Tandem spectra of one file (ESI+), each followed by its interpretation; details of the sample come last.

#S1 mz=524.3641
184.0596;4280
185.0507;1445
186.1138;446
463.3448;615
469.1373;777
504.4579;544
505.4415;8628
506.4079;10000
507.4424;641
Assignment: Ion formula probably C26H53NO7P+. What was isolated is the M+2 isotope of that ion. tR 8.0 min.

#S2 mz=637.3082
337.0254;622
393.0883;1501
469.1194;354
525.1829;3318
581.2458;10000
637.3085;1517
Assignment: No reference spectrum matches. Tentative formulas, best first: C27H50NaO15+ (score 0.29, explains 100%); C28H46N4NaO11+ (score 0.10, explains 100%). Mass differences fit C4H8 to 581.2458. tR 8.2 min.

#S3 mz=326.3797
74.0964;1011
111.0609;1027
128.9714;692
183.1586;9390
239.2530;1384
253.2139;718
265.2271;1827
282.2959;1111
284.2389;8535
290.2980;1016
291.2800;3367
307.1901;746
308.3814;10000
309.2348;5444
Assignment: Ion formula probably C22H48N+. Much of the strong signal is not assigned to this ion. tR 8.2 min.

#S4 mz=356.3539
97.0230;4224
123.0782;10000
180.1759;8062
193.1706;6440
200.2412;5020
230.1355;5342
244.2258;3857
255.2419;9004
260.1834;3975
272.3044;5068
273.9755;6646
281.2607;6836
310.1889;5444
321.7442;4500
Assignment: Ion formula probably C22H46NO2+. Much of the strong signal is not assigned to this ion. tR 8.3 min.

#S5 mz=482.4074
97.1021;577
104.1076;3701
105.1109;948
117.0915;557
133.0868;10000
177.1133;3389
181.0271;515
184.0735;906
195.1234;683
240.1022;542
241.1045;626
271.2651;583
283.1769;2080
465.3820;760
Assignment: The ion is C25H56NO7+. A better scan would help confirm this. tR 8.3 min.

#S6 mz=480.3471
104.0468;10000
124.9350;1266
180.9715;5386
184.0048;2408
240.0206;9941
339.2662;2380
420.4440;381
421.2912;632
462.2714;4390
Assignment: Ion formula probably C24H51NO6P+. A better scan would help confirm this. tR 8.3 min.

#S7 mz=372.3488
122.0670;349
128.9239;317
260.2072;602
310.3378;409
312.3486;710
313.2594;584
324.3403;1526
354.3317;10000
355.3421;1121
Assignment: Ion formula probably C22H46NO3+. Much of the strong signal is not assigned to this ion. tR 8.3 min.

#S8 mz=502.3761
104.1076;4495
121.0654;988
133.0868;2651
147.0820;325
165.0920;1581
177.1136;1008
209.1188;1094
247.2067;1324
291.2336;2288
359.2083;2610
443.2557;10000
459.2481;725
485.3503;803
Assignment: Assigned ions: 359.2083 C18H31O7+, 247.2067 C17H27O+, 209.1188 C12H17O3+, 165.0920 C10H13O2+. The ion is C27H52NO7+. tR 8.3 min.

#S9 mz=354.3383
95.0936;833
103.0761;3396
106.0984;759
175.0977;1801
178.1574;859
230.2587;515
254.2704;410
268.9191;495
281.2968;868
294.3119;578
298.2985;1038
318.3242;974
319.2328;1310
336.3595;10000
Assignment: Ion formula probably C22H44NO2+. Much of the strong signal is not assigned to this ion. tR 8.4 min.

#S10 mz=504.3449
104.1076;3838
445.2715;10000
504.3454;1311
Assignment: Assigned ions: 445.2715 C21H43NaO6P+, 104.1076 C5H14NO+. Tentatively the lipid LPC O-16:0 (C24H52NO6P, [M+Na]+). tR 8.4 min.

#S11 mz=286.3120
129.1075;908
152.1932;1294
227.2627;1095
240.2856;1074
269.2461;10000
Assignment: Ion formula probably C18H40NO+. Possibly formed in the source. Much of the strong signal is not assigned to this ion. tR 8.4 min.

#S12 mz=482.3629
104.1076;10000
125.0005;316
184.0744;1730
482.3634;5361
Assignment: Main product ions: 184.0744 C5H15NO4P+, 104.1076 C5H14NO+. Probably LPC O-16:0, C24H52NO6P, as [M+H]+. tR 8.4 min.

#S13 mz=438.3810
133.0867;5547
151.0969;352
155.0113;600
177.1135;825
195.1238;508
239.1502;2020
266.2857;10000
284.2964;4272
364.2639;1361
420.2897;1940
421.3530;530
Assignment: Ion formula probably C23H52NO6+. A better scan would help confirm this. Much of the strong signal is not assigned to this ion. tR 8.5 min.

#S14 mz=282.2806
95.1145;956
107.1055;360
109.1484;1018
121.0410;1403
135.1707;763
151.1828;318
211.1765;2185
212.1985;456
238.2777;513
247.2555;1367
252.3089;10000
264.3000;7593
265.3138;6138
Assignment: Ion formula probably C18H36NO+. Much of the strong signal is not assigned to this ion. tR 8.5 min.

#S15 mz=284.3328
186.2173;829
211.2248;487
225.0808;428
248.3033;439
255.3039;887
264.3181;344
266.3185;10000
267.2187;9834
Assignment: Ion formula probably C19H42N+. A better scan would help confirm this. tR 8.6 min.

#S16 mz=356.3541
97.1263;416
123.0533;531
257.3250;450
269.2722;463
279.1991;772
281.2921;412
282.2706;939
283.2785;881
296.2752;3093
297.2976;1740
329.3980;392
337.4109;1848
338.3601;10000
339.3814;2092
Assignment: Ion formula probably C22H46NO2+. Much of the strong signal is not assigned to this ion. tR 8.6 min.

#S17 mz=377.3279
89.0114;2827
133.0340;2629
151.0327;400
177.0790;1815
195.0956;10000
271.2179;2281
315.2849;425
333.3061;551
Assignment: The ion is C21H45O5+. A better scan would help confirm this. Much of the strong signal is not assigned to this ion. tR 8.7 min.

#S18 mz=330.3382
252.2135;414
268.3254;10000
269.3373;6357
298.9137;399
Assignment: The ion is C20H44NO2+. Much of the strong signal is not assigned to this ion. tR 8.7 min.

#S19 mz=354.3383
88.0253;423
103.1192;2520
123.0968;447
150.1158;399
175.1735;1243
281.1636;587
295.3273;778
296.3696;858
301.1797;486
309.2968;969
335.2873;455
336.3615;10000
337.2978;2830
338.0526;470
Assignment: Ion formula probably C22H44NO2+. Much of the strong signal is not assigned to this ion. tR 8.7 min.

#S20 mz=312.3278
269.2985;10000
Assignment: Ion formula probably C20H42NO+. Another ion of the same compound would help confirm this. Much of the strong signal is not assigned to this ion. tR 8.8 min.

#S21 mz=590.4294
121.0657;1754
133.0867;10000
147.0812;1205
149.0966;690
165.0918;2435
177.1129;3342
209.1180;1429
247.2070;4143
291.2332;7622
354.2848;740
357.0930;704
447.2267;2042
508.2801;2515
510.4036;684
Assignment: Assigned ions: 291.2332 C19H31O2+, 247.2070 C17H27O+, 165.0918 C10H13O2+, 121.0657 C8H9O+. Tentatively CCCCCCCCCc1ccc(OCCOCCOCCOCCOCCOCCOCCOCCO)cc1 or a related isomer (C31H56O9, [M+NH4]+). tR 8.8 min.
Possible structures for C31H56O9 [M+NH4]+ (probability): CCCCCCCCCc1ccc(OCCOCCOCCOCCOCCOCCOCCOCCO)cc1 33% | CCC(C)CCC(CC)c1ccc(OCCOCCOCCOCCOCCOCCOCCOCCO)cc1 4% | CCCCCCC(C)(C)c1ccc(OCCOCCOCCOCCOCCOCCOCCOCCO)cc1 4% | CCCCC(CCCC)c1ccc(OCCOCCOCCOCCOCCOCCOCCOCCO)cc1 3% | not listed 56%

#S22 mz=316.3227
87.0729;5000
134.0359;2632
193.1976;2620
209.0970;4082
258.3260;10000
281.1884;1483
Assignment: Ion formula probably C19H42NO2+. Much of the strong signal is not assigned to this ion. tR 8.9 min.

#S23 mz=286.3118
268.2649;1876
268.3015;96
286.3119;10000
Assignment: Ion formula probably C18H40NO+. A better scan would help confirm this. tR 9.0 min.

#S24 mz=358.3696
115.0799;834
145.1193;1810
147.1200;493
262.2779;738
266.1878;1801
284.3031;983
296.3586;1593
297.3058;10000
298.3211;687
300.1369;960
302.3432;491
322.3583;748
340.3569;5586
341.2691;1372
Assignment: Ion formula probably C22H48NO2+. tR 9.0 min.

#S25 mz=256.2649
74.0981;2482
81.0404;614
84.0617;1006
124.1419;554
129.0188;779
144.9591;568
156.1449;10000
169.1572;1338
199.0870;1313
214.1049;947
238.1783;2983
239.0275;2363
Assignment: Ion formula probably C16H34NO+. A better scan would help confirm this. Much of the strong signal is not assigned to this ion. tR 9.1 min.

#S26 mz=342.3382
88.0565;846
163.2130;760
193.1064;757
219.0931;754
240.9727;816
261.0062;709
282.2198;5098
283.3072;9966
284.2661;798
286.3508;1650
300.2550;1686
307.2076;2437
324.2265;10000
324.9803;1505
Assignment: Ion formula probably C21H44NO2+. Much of the strong signal is not assigned to this ion. tR 9.1 min.

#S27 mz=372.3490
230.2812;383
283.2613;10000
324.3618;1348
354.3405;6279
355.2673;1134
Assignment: Ion formula probably C22H46NO3+. A better scan would help confirm this. tR 9.1 min.

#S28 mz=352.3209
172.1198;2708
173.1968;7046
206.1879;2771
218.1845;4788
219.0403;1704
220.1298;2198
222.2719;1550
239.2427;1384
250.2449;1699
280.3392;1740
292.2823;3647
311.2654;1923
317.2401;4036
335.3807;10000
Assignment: Ion formula probably C20H43NNaO2+. Another ion of the same compound would help confirm this. Much of the strong signal is not assigned to this ion. tR 9.1 min.

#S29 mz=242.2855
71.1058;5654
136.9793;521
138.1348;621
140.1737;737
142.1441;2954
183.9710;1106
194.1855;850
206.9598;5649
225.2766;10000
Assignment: Ion formula probably C16H36N+. Much of the strong signal is not assigned to this ion. tR 9.1 min.

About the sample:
Organism or sample type: Homo sapiens
Instrument: LTQ Orbitrap Velos
Study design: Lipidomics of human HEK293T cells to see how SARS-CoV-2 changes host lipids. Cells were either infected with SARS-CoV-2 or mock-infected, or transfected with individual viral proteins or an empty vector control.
Time: 48 h
Material: cells
Treatment: viral protein N plasmid
Strain: HEK293T
Title: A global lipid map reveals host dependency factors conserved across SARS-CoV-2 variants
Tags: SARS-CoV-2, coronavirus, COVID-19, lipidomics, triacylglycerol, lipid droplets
